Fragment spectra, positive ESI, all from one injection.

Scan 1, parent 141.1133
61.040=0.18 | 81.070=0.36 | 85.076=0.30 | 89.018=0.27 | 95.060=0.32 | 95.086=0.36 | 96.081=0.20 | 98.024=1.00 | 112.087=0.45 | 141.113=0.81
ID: The ion is C6H13N4+. Observed at 110 s.

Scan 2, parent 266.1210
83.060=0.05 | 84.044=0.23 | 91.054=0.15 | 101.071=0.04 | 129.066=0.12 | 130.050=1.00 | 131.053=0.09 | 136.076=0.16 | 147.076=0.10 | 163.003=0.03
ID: Likely Phenylacetylglutamine, NC(=O)CCC(NC(=O)Cc1ccccc1)C(=O)O (C13H16N2O4, [M+H]+). Likely class: Carboxylic acids and derivatives. The selected precursor is its M+1 isotope peak. Estimated probability 0.85. Observed at 110 s.

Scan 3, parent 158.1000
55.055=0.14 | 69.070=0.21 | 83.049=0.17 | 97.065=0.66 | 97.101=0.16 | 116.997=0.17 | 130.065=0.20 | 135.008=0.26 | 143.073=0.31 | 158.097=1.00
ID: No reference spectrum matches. Formula: undetermined. Fragments with one fitting formula: 97.101 C7H13+, 69.070 C5H9+, 55.055 C4H7+. Observed at 111 s.

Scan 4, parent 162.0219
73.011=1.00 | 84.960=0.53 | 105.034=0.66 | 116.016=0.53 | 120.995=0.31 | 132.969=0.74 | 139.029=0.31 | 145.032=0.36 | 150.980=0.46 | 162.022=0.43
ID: Tentative composition C5H8NO3S+. May be an in-source fragment. Much of the strong signal is not assigned to this ion. Observed at 111 s.

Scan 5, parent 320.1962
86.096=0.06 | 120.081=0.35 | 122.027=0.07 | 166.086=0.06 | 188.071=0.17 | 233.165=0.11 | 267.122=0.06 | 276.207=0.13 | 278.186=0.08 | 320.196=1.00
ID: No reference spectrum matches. Ranked ion formulas (unconfirmed): C17H26N3O3+ (86% of fragment height). Neutral losses: C2H2O to 278.186, CO2 to 276.207. Fragments with one fitting formula: 120.081 C8H10N+, 86.096 C5H12N+. Often a marker: 120.081 (phenylalanine immonium), 86.096 (leucine or isoleucine immonium); isomers are possible. Observed at 112 s.

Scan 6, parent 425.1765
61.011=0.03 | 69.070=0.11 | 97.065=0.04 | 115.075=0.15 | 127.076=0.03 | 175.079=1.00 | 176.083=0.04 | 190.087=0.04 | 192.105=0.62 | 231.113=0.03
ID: Tentative composition C19H30NaO9+. This ion alone may not settle the call. Much of the strong signal is not assigned to this ion. Observed at 113 s.

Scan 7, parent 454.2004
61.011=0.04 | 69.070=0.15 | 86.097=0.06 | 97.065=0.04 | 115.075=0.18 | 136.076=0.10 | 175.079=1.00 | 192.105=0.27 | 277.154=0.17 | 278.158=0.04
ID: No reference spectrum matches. Ranked ion formulas (unconfirmed): C21H32N3O6S+ (100% of fragment height). If right, neutral C21H31N3O6S, [M+H]+. Under C21H32N3O6S+: fragments: 277.154 C15H21N2O3+, 192.105 C8H18NO2S+, 175.079 C8H15O2S+, 136.076 C8H10NO+, 115.075 C6H11O2+, 97.065 C6H9O+, 86.097 C5H12N+, 69.070 C5H9+. Observed at 113 s.

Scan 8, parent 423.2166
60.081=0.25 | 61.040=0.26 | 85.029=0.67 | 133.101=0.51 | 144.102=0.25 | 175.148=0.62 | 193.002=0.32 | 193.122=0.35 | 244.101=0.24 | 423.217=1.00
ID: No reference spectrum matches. Formula: undetermined. Fragments with one fitting formula: 144.102 C7H14NO2+, 133.101 C10H13+, 85.029 C4H5O2+, 60.081 C3H10N+. Often a marker: 85.029 (the acylcarnitine marker); isomers are possible. Observed at 114 s.

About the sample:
Source: Homo sapiens
MS platform: Q Exactive
Preparation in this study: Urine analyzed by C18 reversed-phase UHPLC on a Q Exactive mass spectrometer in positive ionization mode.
Sample: material: urine; clinical group: healthy; method: C18 RP-UHPLC positive mode, Q Exactive
Project: SEED Grants - - Urine
